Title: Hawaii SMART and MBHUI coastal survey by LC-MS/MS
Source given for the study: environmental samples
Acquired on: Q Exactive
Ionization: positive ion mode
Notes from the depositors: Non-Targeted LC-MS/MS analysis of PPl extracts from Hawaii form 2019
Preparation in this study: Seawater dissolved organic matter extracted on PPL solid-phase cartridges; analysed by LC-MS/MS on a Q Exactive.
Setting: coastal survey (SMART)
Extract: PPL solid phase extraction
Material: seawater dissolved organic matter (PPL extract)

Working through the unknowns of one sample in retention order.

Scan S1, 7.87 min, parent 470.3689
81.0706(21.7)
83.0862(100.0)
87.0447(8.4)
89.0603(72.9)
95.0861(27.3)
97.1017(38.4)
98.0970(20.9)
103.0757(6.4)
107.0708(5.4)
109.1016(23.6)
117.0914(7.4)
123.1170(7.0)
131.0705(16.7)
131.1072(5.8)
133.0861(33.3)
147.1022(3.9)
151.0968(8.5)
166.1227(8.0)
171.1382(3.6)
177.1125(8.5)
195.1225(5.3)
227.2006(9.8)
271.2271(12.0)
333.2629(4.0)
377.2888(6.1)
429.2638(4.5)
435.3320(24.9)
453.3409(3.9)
Tentative composition C23H52NO8+.
Assigned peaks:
- m/z 81.0706 C6H9+
- m/z 83.0862 C6H11+
- m/z 87.0447 C4H7O2+
- m/z 89.0603 C4H9O2+
- m/z 95.0861 C7H11+
- m/z 97.1017 C7H13+
- m/z 103.0757 C5H11O2+
- m/z 107.0708 C4H11O3+
- m/z 109.1016 C8H13+
- m/z 117.0914 C6H13O2+
- m/z 123.1170 C9H15+
- m/z 131.0705 C6H11O3+
- m/z 131.1072 C7H15O2+
- m/z 133.0861 C6H13O3+
- m/z 151.0968 C6H15O4+
- m/z 166.1227 C10H16NO+
- m/z 177.1125 C8H17O4+
- m/z 195.1225 C8H19O5+
- m/z 227.2006 C14H27O2+
- m/z 435.3320 C23H47O7+ (H2O + NH3 lost)

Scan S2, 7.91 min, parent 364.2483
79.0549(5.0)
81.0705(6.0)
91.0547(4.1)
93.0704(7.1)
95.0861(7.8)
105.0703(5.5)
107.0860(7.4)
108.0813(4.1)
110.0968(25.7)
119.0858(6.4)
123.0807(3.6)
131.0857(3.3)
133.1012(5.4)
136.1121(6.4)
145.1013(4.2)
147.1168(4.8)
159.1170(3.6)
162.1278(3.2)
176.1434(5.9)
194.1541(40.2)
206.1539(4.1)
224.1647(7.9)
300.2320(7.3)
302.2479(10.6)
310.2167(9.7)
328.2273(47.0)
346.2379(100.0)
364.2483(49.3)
Ion formula C21H34NO4+; adduct and structure open. This scan alone may not settle the call.
Assigned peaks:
- m/z 79.0549 C6H7+
- m/z 81.0705 C6H9+
- m/z 91.0547 C7H7+
- m/z 93.0704 C7H9+
- m/z 95.0861 C7H11+
- m/z 105.0703 C8H9+
- m/z 107.0860 C8H11+
- m/z 108.0813 C7H10N+
- m/z 110.0968 C7H12N+
- m/z 119.0858 C9H11+
- m/z 133.1012 C10H13+
- m/z 136.1121 C9H14N+
- m/z 145.1013 C11H13+
- m/z 147.1168 C11H15+
- m/z 176.1434 C12H18N+ (C9H16O4 lost)
- m/z 194.1541 C12H20NO+ (C9H14O3 lost)
- m/z 206.1539 C13H20NO+ (C8H14O3 lost)
- m/z 224.1647 C13H22NO2+ (C8H12O2 lost)
- m/z 300.2320 C20H30NO+ (CH2O2 + H2O lost)
- m/z 302.2479 C20H32NO+ (CH2O3 lost)
- m/z 310.2167 C21H28NO+ (3 H2O lost)
- m/z 328.2273 C21H30NO2+ (2 H2O lost)
- m/z 346.2379 C21H32NO3+ (H2O lost)
- m/z 364.2483 precursor

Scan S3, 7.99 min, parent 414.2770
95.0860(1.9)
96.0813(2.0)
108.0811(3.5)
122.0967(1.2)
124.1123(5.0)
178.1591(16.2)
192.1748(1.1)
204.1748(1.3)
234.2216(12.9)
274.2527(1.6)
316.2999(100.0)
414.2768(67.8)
Tentative composition C22H41NO4P+.
Assigned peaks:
- m/z 124.1123 C8H14N+
- m/z 178.1591 C12H20N+
- m/z 234.2216 C16H28N+ (C6H13O4P lost)
- m/z 316.2999 C22H38N+ (H3PO4 lost)
- m/z 414.2768 precursor

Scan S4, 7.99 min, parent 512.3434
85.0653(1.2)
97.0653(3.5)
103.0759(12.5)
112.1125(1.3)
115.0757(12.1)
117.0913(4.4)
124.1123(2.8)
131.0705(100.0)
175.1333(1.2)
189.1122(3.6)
Tentative composition C24H50NO10+.
Assigned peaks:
- m/z 103.0759 C5H11O2+
- m/z 115.0757 C6H11O2+
- m/z 117.0913 C6H13O2+
- m/z 131.0705 C6H11O3+

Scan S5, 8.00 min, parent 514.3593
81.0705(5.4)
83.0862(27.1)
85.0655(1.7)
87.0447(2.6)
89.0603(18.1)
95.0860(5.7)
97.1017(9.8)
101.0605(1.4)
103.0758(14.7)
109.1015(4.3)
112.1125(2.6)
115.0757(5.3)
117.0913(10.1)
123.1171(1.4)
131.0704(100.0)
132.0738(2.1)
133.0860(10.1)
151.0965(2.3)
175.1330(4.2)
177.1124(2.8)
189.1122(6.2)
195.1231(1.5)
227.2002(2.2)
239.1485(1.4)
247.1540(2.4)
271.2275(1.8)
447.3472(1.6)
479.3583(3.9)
C24H52NO10+; most likely C24H48O10 as [M+NH4]+. No structure assigned. This scan alone may not settle the call.
Assigned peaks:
- m/z 81.0705 C6H9+
- m/z 83.0862 C6H11+
- m/z 89.0603 C4H9O2+
- m/z 95.0860 C7H11+
- m/z 97.1017 C7H13+
- m/z 103.0758 C5H11O2+
- m/z 109.1015 C8H13+
- m/z 115.0757 C6H11O2+
- m/z 117.0913 C6H13O2+
- m/z 131.0704 C6H11O3+
- m/z 133.0860 C6H13O3+
- m/z 175.1330 C9H19O3+
- m/z 189.1122 C9H17O4+

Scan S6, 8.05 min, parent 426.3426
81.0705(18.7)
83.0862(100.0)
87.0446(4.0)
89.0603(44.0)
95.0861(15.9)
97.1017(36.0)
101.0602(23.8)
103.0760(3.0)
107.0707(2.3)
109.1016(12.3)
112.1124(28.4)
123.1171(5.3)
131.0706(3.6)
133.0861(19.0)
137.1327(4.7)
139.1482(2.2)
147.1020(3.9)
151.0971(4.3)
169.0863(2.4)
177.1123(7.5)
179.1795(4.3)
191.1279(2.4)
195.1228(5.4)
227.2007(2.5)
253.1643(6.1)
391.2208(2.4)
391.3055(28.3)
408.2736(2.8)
Tentative composition C21H48NO7+.
Assigned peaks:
- m/z 81.0705 C6H9+
- m/z 83.0862 C6H11+
- m/z 87.0446 C4H7O2+
- m/z 89.0603 C4H9O2+
- m/z 95.0861 C7H11+
- m/z 97.1017 C7H13+
- m/z 101.0602 C5H9O2+
- m/z 109.1016 C8H13+
- m/z 123.1171 C9H15+
- m/z 133.0861 C6H13O3+
- m/z 137.1327 C10H17+
- m/z 151.0971 C6H15O4+
- m/z 177.1123 C8H17O4+
- m/z 179.1795 C13H23+
- m/z 195.1228 C8H19O5+
- m/z 253.1643 C11H25O6+ (C10H23NO lost)
- m/z 391.3055 C21H43O6+ (H2O + NH3 lost)

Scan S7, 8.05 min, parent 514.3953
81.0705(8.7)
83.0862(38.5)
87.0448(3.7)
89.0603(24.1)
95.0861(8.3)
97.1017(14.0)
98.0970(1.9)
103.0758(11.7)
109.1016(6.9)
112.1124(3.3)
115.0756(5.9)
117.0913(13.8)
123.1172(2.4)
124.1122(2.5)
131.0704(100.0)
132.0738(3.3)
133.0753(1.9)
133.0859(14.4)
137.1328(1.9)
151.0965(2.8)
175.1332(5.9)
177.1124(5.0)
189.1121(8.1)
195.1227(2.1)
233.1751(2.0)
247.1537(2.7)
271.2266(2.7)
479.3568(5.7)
C25H56NO9+; most likely C25H52O9 as [M+NH4]+. No structure assigned.
Assigned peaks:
- m/z 81.0705 C6H9+
- m/z 83.0862 C6H11+
- m/z 89.0603 C4H9O2+
- m/z 95.0861 C7H11+
- m/z 97.1017 C7H13+
- m/z 103.0758 C5H11O2+
- m/z 109.1016 C8H13+
- m/z 115.0756 C6H11O2+
- m/z 117.0913 C6H13O2+
- m/z 131.0704 C6H11O3+
- m/z 133.0859 C6H13O3+
- m/z 175.1332 C9H19O3+
- m/z 177.1124 C8H17O4+
- m/z 189.1121 C9H17O4+

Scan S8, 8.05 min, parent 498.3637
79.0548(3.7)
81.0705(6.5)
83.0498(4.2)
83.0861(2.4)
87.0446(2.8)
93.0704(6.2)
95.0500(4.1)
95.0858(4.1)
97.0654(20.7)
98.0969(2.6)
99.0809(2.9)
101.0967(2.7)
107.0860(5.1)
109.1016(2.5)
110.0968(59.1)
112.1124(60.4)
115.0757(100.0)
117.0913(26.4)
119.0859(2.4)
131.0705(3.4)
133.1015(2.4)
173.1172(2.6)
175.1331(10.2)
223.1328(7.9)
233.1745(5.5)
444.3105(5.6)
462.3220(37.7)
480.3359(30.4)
Tentative composition C24H52NO9+. This scan alone may not settle the call.
Assigned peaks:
- m/z 81.0705 C6H9+
- m/z 83.0498 C5H7O+
- m/z 93.0704 C7H9+
- m/z 95.0500 C6H7O+
- m/z 95.0858 C7H11+
- m/z 97.0654 C6H9O+
- m/z 107.0860 C8H11+
- m/z 115.0757 C6H11O2+
- m/z 117.0913 C6H13O2+
- m/z 175.1331 C9H19O3+
- m/z 223.1328 C13H19O3+
- m/z 233.1745 C12H25O4+

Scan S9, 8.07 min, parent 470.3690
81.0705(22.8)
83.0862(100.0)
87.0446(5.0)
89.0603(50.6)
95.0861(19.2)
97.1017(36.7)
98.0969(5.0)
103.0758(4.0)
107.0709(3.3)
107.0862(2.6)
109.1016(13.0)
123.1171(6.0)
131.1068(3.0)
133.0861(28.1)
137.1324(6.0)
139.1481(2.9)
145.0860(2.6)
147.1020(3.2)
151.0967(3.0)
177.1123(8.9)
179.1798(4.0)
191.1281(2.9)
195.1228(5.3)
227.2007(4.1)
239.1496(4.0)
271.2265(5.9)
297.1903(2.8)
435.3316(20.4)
C23H52NO8+; most likely C23H48O8 as [M+NH4]+. No structure assigned.
Assigned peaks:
- m/z 81.0705 C6H9+
- m/z 83.0862 C6H11+
- m/z 87.0446 C4H7O2+
- m/z 89.0603 C4H9O2+
- m/z 95.0861 C7H11+
- m/z 97.1017 C7H13+
- m/z 109.1016 C8H13+
- m/z 123.1171 C9H15+
- m/z 133.0861 C6H13O3+
- m/z 137.1324 C10H17+
- m/z 177.1123 C8H17O4+
- m/z 179.1798 C13H23+
- m/z 195.1228 C8H19O5+
- m/z 227.2007 C14H27O2+
- m/z 435.3316 C23H47O7+ (H2O + NH3 lost)

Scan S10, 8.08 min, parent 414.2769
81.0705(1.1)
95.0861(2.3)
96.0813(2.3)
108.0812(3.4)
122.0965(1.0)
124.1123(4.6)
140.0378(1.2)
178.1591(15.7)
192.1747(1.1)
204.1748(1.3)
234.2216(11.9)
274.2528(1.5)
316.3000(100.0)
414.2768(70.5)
Tentative composition C22H41NO4P+.
Assigned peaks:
- m/z 124.1123 C8H14N+
- m/z 178.1591 C12H20N+
- m/z 234.2216 C16H28N+ (C6H13O4P lost)
- m/z 316.3000 C22H38N+ (H3PO4 lost)
- m/z 414.2768 precursor

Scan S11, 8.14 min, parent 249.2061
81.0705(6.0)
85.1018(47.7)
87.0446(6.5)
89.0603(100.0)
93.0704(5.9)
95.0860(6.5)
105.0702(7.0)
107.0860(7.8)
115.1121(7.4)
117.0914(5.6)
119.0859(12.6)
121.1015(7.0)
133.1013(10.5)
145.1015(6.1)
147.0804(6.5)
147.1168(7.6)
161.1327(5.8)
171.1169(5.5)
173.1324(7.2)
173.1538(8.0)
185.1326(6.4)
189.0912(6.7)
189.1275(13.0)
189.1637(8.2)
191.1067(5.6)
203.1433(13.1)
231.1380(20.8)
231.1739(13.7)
C13H29O4+; most likely C13H28O4 as [M+H]+. No structure assigned.
Assigned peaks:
- m/z 81.0705 C6H9+ (C7H20O4 lost)
- m/z 85.1018 C6H13+ (C7H16O4 lost)
- m/z 87.0446 C4H7O2+ (C9H22O2 lost)
- m/z 89.0603 C4H9O2+ (C9H20O2 lost)
- m/z 93.0704 C7H9+ (C6H20O4 lost)
- m/z 95.0860 C7H11+ (C6H18O4 lost)
- m/z 105.0702 C8H9+ (C5H20O4 lost)
- m/z 107.0860 C8H11+ (C5H18O4 lost)
- m/z 115.1121 C7H15O+ (C6H14O3 lost)
- m/z 117.0914 C6H13O2+ (C7H16O2 lost)
- m/z 119.0859 C9H11+ (C4H18O4 lost)
- m/z 121.1015 C9H13+ (C4H16O4 lost)
- m/z 133.1013 C10H13+ (C3H16O4 lost)
- m/z 147.1168 C11H15+ (C2H14O4 lost)
- m/z 161.1327 C12H17+ (CH12O4 lost)
- m/z 173.1538 C10H21O2+ (C3H8O2 lost)

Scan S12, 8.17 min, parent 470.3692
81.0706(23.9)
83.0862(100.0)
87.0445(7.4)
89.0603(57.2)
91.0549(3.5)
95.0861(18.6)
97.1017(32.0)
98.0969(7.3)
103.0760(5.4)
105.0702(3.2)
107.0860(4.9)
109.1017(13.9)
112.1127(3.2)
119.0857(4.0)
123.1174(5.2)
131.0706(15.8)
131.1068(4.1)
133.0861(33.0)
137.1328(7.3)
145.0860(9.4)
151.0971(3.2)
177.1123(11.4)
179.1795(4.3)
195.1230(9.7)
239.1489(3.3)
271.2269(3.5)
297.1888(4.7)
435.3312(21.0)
C23H52NO8+; most likely C23H48O8 as [M+NH4]+. No structure assigned.
Assigned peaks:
- m/z 81.0706 C6H9+
- m/z 83.0862 C6H11+
- m/z 87.0445 C4H7O2+
- m/z 89.0603 C4H9O2+
- m/z 95.0861 C7H11+
- m/z 97.1017 C7H13+
- m/z 103.0760 C5H11O2+
- m/z 107.0860 C8H11+
- m/z 109.1017 C8H13+
- m/z 123.1174 C9H15+
- m/z 131.0706 C6H11O3+
- m/z 131.1068 C7H15O2+
- m/z 133.0861 C6H13O3+
- m/z 137.1328 C10H17+
- m/z 145.0860 C7H13O3+
- m/z 177.1123 C8H17O4+
- m/z 179.1795 C13H23+
- m/z 195.1230 C8H19O5+
- m/z 435.3312 C23H47O7+ (H2O + NH3 lost)

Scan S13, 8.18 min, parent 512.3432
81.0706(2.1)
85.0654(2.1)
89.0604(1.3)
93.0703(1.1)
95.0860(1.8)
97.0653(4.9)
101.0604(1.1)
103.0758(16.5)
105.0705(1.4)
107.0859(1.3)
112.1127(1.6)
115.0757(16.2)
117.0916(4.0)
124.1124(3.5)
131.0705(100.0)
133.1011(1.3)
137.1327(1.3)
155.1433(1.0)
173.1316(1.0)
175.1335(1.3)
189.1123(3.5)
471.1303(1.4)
Tentative composition C24H50NO10+.
Assigned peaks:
- m/z 97.0653 C6H9O+
- m/z 103.0758 C5H11O2+
- m/z 115.0757 C6H11O2+
- m/z 117.0916 C6H13O2+
- m/z 131.0705 C6H11O3+

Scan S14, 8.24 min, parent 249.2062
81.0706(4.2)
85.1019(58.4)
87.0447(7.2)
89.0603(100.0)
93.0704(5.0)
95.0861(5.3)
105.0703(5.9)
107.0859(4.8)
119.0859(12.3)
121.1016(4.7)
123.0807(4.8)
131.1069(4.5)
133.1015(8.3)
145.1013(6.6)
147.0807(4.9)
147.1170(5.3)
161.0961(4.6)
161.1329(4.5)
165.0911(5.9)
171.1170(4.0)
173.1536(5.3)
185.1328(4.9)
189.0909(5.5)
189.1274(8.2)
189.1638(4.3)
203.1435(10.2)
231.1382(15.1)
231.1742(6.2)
C13H29O4+; most likely C13H28O4 as [M+H]+. No structure assigned.
Assigned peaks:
- m/z 81.0706 C6H9+ (C7H20O4 lost)
- m/z 85.1019 C6H13+ (C7H16O4 lost)
- m/z 87.0447 C4H7O2+ (C9H22O2 lost)
- m/z 89.0603 C4H9O2+ (C9H20O2 lost)
- m/z 93.0704 C7H9+ (C6H20O4 lost)
- m/z 95.0861 C7H11+ (C6H18O4 lost)
- m/z 105.0703 C8H9+ (C5H20O4 lost)
- m/z 107.0859 C8H11+ (C5H18O4 lost)
- m/z 119.0859 C9H11+ (C4H18O4 lost)
- m/z 121.1016 C9H13+ (C4H16O4 lost)
- m/z 123.0807 C8H11O+ (C5H18O3 lost)
- m/z 131.1069 C7H15O2+ (C6H14O2 lost)
- m/z 133.1015 C10H13+ (C3H16O4 lost)
- m/z 147.1170 C11H15+ (C2H14O4 lost)
- m/z 161.1329 C12H17+ (CH12O4 lost)
- m/z 173.1536 C10H21O2+ (C3H8O2 lost)

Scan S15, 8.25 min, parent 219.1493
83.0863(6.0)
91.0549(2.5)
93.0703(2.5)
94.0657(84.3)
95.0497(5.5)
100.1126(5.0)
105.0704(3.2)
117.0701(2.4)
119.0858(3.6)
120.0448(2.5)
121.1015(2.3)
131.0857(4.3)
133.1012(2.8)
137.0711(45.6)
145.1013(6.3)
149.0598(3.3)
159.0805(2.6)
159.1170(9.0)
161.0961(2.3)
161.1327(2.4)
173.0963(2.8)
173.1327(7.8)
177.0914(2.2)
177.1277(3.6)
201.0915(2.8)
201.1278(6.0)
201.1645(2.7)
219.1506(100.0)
Likely 1-cyclohexyl-3-phenylurea, O=C(Nc1ccccc1)NC1CCCCC1 (C13H18N2O, [M+H]+). Likely class: Benzene and substituted derivatives.
Assigned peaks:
- m/z 83.0863 C6H11+ (C7H8N2O lost)
- m/z 94.0657 C6H8N+ (C7H11NO lost)
- m/z 95.0497 C6H7O+ (C7H12N2 lost)
- m/z 100.1126 C6H14N+ (C7H5NO lost)
- m/z 119.0858 C9H11+ (C4H8N2O lost)
- m/z 131.0857 C10H11+ (C3H8N2O lost)
- m/z 137.0711 C7H9N2O+ (C6H10 lost)
- m/z 145.1013 C11H13+ (C2H6N2O lost)
- m/z 159.1170 C12H15+ (CH4N2O lost)
- m/z 177.1277 C12H17O+ (CH2N2 lost)
- m/z 219.1506 precursor
Chance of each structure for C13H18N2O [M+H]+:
- 1-cyclohexyl-3-phenylurea, O=C(Nc1ccccc1)NC1CCCCC1 (77%)
- other (23%)

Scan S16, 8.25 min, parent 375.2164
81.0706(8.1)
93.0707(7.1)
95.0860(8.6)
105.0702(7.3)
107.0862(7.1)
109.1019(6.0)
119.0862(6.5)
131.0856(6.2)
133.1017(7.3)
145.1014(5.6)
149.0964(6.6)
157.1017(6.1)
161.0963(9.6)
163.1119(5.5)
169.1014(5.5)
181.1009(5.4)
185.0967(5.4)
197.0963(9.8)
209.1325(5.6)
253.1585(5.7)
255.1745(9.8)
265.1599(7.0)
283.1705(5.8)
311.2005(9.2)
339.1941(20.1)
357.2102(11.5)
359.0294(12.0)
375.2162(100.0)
C22H31O5+; most likely C22H30O5 as [M+H]+. No structure assigned.
Assigned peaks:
- m/z 81.0706 C6H9+
- m/z 93.0707 C7H9+
- m/z 95.0860 C7H11+
- m/z 105.0702 C8H9+
- m/z 107.0862 C8H11+
- m/z 109.1019 C8H13+
- m/z 119.0862 C9H11+
- m/z 131.0856 C10H11+
- m/z 133.1017 C10H13+
- m/z 145.1014 C11H13+
- m/z 149.0964 C10H13O+
- m/z 157.1017 C12H13+
- m/z 161.0963 C11H13O+
- m/z 163.1119 C11H15O+
- m/z 169.1014 C13H13+
- m/z 181.1009 C14H13+ (C8H18O5 lost)
- m/z 185.0967 C13H13O+ (C9H18O4 lost)
- m/z 197.0963 C14H13O+ (C8H18O4 lost)
- m/z 209.1325 C16H17+ (C6H14O5 lost)
- m/z 253.1585 C18H21O+ (C4H10O4 lost)
- m/z 255.1745 C18H23O+ (C4H8O4 lost)
- m/z 265.1599 C19H21O+ (C3H10O4 lost)
- m/z 283.1705 C19H23O2+ (C3H8O3 lost)
- m/z 311.2005 C21H27O2+ (CH2O2 + H2O lost)
- m/z 375.2162 precursor
Chance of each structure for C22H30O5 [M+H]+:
- CC1=C2CCC3C(C(=O)CC4(C)C3CCC4(O)C(=O)CO)C2(C)CCC1=O (15%)
- CC=CC1(C)C(=CC=O)CCC2C1C(=O)CC1(C)C2CCC1(O)C(=O)CO (10%)
- C=C1CC2C(C(O)CC3(C)C2CCC3(O)C(=O)CO)C2(C)CCC(=O)C=C12 (6%)
- CC(C(=O)O)C1CCC2C3C(O)CC4=CC(=O)CCC4(C)C3CC(=O)C12C (4%)
- other (65%)

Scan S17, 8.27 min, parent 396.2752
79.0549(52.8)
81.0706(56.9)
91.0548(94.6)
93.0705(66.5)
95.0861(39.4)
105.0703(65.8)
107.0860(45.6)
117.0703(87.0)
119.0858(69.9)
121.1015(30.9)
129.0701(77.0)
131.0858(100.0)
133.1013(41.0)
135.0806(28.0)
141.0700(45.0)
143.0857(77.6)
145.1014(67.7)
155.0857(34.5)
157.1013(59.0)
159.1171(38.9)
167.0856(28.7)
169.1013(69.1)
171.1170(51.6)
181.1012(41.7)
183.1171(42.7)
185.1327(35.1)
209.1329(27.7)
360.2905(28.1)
Candidate ion formulas, none certain: C22H38NO5+ (score 0.73, explains 95%). Assuming C22H38NO5+: main product ions: 209.1329 C16H17+, 185.1327 C14H17+, 183.1171 C14H15+, 181.1012 C14H13+, 171.1170 C13H15+, 169.1013 C13H13+, 167.0856 C13H11+, 159.1171 C12H15+, 157.1013 C12H13+, 155.0857 C12H11+, 145.1014 C11H13+, 143.0857 C11H11+, 141.0700 C11H9+, 135.0806 C9H11O+, 133.1013 C10H13+, 131.0858 C10H11+, 129.0701 C10H9+, 121.1015 C9H13+, 119.0858 C9H11+, 117.0703 C9H9+, 107.0860 C8H11+, 105.0703 C8H9+, 95.0861 C7H11+, 93.0705 C7H9+, 91.0548 C7H7+, 81.0706 C6H9+, 79.0549 C6H7+.

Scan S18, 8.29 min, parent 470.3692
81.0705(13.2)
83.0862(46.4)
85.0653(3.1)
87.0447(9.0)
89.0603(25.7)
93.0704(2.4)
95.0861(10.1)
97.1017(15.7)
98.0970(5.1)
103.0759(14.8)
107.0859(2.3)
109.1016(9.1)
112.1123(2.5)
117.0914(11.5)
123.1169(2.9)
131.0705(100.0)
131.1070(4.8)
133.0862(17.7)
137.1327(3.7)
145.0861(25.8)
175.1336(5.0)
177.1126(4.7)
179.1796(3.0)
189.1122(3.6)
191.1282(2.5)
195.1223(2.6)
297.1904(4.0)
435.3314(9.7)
C23H52NO8+; most likely C23H48O8 as [M+NH4]+. No structure assigned.
Assigned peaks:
- m/z 81.0705 C6H9+
- m/z 83.0862 C6H11+
- m/z 87.0447 C4H7O2+
- m/z 89.0603 C4H9O2+
- m/z 95.0861 C7H11+
- m/z 97.1017 C7H13+
- m/z 103.0759 C5H11O2+
- m/z 109.1016 C8H13+
- m/z 117.0914 C6H13O2+
- m/z 131.0705 C6H11O3+
- m/z 131.1070 C7H15O2+
- m/z 133.0862 C6H13O3+
- m/z 145.0861 C7H13O3+
- m/z 175.1336 C9H19O3+
- m/z 177.1126 C8H17O4+
- m/z 435.3314 C23H47O7+ (H2O + NH3 lost)

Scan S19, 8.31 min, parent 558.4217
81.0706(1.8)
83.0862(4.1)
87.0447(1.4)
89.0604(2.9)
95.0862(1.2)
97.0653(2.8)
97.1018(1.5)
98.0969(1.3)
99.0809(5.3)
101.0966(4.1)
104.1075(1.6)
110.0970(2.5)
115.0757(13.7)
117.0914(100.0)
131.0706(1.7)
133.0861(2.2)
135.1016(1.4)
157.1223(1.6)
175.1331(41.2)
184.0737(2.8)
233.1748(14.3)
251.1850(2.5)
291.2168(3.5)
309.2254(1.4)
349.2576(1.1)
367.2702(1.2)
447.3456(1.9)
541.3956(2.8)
Tentatively PPG (9), CC(O)COC(C)COC(C)COC(C)COC(C)COC(C)COC(C)COC(C)COC(C)CO (C27H56O10, [M+NH4]+). Likely class: Organooxygen compounds.
Assigned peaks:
- m/z 83.0862 C6H11+
- m/z 99.0809 C6H11O+
- m/z 101.0966 C6H13O+
- m/z 115.0757 C6H11O2+
- m/z 117.0914 C6H13O2+
- m/z 175.1331 C9H19O3+
- m/z 233.1748 C12H25O4+
Chance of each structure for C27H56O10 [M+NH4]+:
- PPG (9), CC(O)COC(C)COC(C)COC(C)COC(C)COC(C)COC(C)COC(C)COC(C)CO (67%)
- other (33%)
